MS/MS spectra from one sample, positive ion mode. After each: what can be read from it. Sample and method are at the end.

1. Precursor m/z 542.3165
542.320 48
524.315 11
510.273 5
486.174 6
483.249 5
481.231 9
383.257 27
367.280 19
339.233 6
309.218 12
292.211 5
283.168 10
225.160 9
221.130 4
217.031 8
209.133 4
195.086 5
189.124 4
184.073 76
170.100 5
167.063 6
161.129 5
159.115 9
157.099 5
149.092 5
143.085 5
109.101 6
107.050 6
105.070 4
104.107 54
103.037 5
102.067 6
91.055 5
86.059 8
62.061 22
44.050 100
Fragments with one fitting formula: 143.085 C11H11+, 109.101 C8H13+, 104.107 C5H14NO+, 86.059 C4H8NO+, 62.061 C2H8NO+, 44.050 C2H6N+. Possible markers: 104.107 (choline).

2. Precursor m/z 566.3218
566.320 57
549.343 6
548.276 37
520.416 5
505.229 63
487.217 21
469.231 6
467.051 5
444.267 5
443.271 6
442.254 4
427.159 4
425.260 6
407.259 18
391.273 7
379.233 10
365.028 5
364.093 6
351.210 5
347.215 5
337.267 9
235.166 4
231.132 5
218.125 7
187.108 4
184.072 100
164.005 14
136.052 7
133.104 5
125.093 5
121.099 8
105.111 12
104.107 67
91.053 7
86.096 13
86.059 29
Ion formula probably C28H50NNaO7P+.
Assigned peaks: 86.059 C4H8NO+; 86.096 C5H12N+; 91.053 C7H7+; 104.107 C5H14NO+; 125.093 C6H14NaO+; 187.108 C11H16NaO+; 235.166 C13H24NaO2+; 351.210 C20H32O3P+; 407.259 C27H35O3+; 444.267 C26H39NO3P+; 566.320 precursor

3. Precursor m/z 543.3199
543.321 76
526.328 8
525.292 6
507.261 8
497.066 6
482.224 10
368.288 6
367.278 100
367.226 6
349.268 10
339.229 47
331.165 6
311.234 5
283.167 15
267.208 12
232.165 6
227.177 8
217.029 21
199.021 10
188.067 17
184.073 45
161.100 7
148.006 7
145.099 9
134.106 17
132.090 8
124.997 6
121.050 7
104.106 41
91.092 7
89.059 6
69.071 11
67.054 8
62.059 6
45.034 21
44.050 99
Fragments with one fitting formula: 104.106 C5H14NO+, 89.059 C4H9O2+, 67.054 C5H7+, 62.059 C2H8NO+, 45.034 C2H5O+, 44.050 C2H6N+. Possible markers: 104.106 (choline).

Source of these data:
Source: Homo sapiens
Instrument: 6545 Q-TOF LC/MS
Study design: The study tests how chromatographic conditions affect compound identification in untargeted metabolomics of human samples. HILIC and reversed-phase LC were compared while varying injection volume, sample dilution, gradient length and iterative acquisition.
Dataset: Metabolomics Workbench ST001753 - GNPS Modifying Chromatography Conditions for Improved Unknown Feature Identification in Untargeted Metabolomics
